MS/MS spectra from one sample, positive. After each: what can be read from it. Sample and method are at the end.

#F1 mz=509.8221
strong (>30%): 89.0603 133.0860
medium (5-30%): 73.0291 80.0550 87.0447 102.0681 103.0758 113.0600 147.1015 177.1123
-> Low-mass fragments fit 113.0600 C6H9O2+, 103.0758 C5H11O2+, 89.0603 C4H9O2+, 87.0447 C4H7O2+, 73.0291 C3H5O2+. Possible markers: 89.0603 (polyethylene glycol unit). Eluted at 370 s.

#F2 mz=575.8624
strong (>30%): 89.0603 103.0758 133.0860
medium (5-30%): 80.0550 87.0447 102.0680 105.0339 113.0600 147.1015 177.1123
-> Low-mass fragments fit 113.0600 C6H9O2+, 103.0758 C5H11O2+, 89.0603 C4H9O2+, 87.0447 C4H7O2+. Possible markers: 89.0603 (polyethylene glycol unit). Eluted at 371 s.

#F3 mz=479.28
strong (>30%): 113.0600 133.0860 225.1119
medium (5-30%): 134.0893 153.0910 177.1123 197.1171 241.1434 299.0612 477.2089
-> Low-mass fragments fit 113.0600 C6H9O2+. Eluted at 371 s.

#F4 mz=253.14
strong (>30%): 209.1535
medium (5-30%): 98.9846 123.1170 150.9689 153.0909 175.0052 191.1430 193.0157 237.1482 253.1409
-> Low-mass fragments fit 123.1170 C9H15+. Eluted at 371 s.

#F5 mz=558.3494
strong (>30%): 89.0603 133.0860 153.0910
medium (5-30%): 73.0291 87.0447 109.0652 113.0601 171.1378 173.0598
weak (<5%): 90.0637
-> Low-mass fragments fit 113.0601 C6H9O2+, 109.0652 C7H9O+, 89.0603 C4H9O2+, 87.0447 C4H7O2+, 73.0291 C3H5O2+. Possible markers: 89.0603 (polyethylene glycol unit). Eluted at 371 s.

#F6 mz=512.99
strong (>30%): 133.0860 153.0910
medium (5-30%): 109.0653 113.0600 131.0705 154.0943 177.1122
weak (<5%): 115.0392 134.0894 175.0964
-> Low-mass fragments fit 131.0705 C6H11O3+, 113.0600 C6H9O2+, 109.0653 C7H9O+. Eluted at 372 s.

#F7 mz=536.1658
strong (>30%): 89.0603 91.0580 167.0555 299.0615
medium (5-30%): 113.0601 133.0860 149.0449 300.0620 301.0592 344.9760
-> Low-mass fragments fit 113.0601 C6H9O2+, 89.0603 C4H9O2+. Possible markers: 89.0603 (polyethylene glycol unit). Eluted at 372 s.

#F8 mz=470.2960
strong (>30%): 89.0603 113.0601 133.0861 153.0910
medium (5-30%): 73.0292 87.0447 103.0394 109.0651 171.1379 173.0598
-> Low-mass fragments fit 113.0601 C6H9O2+, 109.0651 C7H9O+, 103.0394 C4H7O3+, 89.0603 C4H9O2+, 87.0447 C4H7O2+, 73.0292 C3H5O2+. Possible markers: 89.0603 (polyethylene glycol unit). Eluted at 372 s.

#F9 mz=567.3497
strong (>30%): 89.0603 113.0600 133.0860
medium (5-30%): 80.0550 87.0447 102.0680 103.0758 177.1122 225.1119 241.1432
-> Low-mass fragments fit 113.0600 C6H9O2+, 103.0758 C5H11O2+, 89.0603 C4H9O2+, 87.0447 C4H7O2+. Possible markers: 89.0603 (polyethylene glycol unit). Eluted at 372 s.

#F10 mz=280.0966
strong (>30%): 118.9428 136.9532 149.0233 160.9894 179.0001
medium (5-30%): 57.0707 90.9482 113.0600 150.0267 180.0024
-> Low-mass fragments fit 113.0600 C6H9O2+, 57.0707 C4H9+. Eluted at 373 s.

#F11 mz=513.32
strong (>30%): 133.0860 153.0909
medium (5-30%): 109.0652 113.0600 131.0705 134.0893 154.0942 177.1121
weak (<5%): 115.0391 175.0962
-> Low-mass fragments fit 131.0705 C6H11O3+, 113.0600 C6H9O2+, 109.0652 C7H9O+. Eluted at 373 s.

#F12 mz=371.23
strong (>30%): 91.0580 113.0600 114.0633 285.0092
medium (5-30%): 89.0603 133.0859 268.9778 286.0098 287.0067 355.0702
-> Low-mass fragments fit 113.0600 C6H9O2+, 89.0603 C4H9O2+. Possible markers: 89.0603 (polyethylene glycol unit). Eluted at 373 s.

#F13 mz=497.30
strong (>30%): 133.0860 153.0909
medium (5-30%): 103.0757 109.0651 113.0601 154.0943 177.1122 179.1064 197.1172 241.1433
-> Low-mass fragments fit 113.0601 C6H9O2+, 109.0651 C7H9O+, 103.0757 C5H11O2+. Eluted at 373 s.

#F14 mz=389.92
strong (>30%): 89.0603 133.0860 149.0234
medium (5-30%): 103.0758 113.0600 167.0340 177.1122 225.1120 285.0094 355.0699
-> Low-mass fragments fit 113.0600 C6H9O2+, 103.0758 C5H11O2+, 89.0603 C4H9O2+. Possible markers: 89.0603 (polyethylene glycol unit). Eluted at 373 s.

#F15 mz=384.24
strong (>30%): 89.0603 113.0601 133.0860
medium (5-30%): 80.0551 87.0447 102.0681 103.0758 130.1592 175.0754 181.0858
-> Low-mass fragments fit 130.1592 C8H20N+, 113.0601 C6H9O2+, 103.0758 C5H11O2+, 89.0603 C4H9O2+, 87.0447 C4H7O2+. Possible markers: 89.0603 (polyethylene glycol unit). Eluted at 373 s.

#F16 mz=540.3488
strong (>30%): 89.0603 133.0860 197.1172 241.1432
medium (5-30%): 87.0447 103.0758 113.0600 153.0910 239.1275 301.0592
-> Low-mass fragments fit 113.0600 C6H9O2+, 103.0758 C5H11O2+, 89.0603 C4H9O2+, 87.0447 C4H7O2+. Possible markers: 89.0603 (polyethylene glycol unit). Eluted at 374 s.

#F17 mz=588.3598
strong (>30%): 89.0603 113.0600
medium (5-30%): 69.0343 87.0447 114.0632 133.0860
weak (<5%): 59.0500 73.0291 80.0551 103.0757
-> Low-mass fragments fit 113.0600 C6H9O2+, 89.0603 C4H9O2+, 87.0447 C4H7O2+, 69.0343 C4H5O+. Possible markers: 89.0603 (polyethylene glycol unit). Eluted at 375 s.

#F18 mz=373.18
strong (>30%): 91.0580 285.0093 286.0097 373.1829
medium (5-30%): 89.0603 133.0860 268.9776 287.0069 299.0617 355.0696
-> Low-mass fragments fit 89.0603 C4H9O2+. Possible markers: 89.0603 (polyethylene glycol unit). Eluted at 375 s.

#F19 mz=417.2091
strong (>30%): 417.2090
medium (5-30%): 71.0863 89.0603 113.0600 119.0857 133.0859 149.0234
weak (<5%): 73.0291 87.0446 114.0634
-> Low-mass fragments fit 119.0857 C9H11+, 113.0600 C6H9O2+, 89.0603 C4H9O2+, 87.0446 C4H7O2+, 73.0291 C3H5O2+, 71.0863 C5H11+. Possible markers: 89.0603 (polyethylene glycol unit). Eluted at 376 s.

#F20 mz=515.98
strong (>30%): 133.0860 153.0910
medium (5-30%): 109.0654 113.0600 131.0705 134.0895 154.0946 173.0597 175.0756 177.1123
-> Low-mass fragments fit 131.0705 C6H11O3+, 113.0600 C6H9O2+, 109.0654 C7H9O+. Eluted at 376 s.

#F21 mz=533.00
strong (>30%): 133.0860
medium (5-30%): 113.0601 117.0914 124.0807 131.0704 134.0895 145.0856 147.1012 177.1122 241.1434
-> Low-mass fragments fit 117.0914 C6H13O2+, 113.0601 C6H9O2+. Eluted at 377 s.

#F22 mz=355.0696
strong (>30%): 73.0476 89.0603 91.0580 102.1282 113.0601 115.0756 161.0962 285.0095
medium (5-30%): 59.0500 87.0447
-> Low-mass fragments fit 115.0756 C6H11O2+, 113.0601 C6H9O2+, 102.1282 C6H16N+, 89.0603 C4H9O2+, 87.0447 C4H7O2+, 59.0500 C3H7O+. Possible markers: 89.0603 (polyethylene glycol unit). Eluted at 377 s.

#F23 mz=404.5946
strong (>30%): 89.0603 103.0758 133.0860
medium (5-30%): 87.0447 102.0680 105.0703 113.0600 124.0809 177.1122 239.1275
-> Low-mass fragments fit 113.0600 C6H9O2+, 105.0703 C8H9+, 103.0758 C5H11O2+, 89.0603 C4H9O2+, 87.0447 C4H7O2+. Possible markers: 89.0603 (polyethylene glycol unit). Eluted at 377 s.

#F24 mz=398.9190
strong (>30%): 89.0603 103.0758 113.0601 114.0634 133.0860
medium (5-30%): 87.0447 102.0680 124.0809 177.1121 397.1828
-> Low-mass fragments fit 113.0601 C6H9O2+, 103.0758 C5H11O2+, 89.0603 C4H9O2+, 87.0447 C4H7O2+. Possible markers: 89.0603 (polyethylene glycol unit). Eluted at 378 s.

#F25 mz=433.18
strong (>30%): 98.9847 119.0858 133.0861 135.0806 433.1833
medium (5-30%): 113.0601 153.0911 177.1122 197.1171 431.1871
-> Low-mass fragments fit 119.0858 C9H11+, 113.0601 C6H9O2+. Eluted at 378 s.

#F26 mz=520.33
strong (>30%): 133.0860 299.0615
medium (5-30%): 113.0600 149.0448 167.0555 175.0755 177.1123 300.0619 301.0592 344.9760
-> Likely siloxane background ion. Confidence 0.95. Eluted at 379 s.

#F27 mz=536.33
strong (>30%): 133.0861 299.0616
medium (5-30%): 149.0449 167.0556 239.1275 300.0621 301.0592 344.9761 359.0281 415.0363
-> Likely siloxane background ion. Confidence 0.95. Eluted at 379 s.

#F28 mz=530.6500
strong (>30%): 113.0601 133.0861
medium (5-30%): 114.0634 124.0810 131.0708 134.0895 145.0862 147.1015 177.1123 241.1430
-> Low-mass fragments fit 145.0862 C7H13O3+, 131.0708 C6H11O3+, 113.0601 C6H9O2+. Eluted at 379 s.

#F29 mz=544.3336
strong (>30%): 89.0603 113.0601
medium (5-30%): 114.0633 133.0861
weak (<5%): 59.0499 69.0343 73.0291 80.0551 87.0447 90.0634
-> Low-mass fragments fit 113.0601 C6H9O2+, 89.0603 C4H9O2+. Possible markers: 89.0603 (polyethylene glycol unit). Eluted at 380 s.

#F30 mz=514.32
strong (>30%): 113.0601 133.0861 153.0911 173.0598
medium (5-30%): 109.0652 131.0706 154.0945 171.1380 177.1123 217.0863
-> Low-mass fragments fit 131.0706 C6H11O3+, 113.0601 C6H9O2+, 109.0652 C7H9O+. Eluted at 380 s.

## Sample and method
Species: Theonella swinhoei
Instrument: Q Exactive
Strain: yellow chemotype
Material: whole sponge
Title: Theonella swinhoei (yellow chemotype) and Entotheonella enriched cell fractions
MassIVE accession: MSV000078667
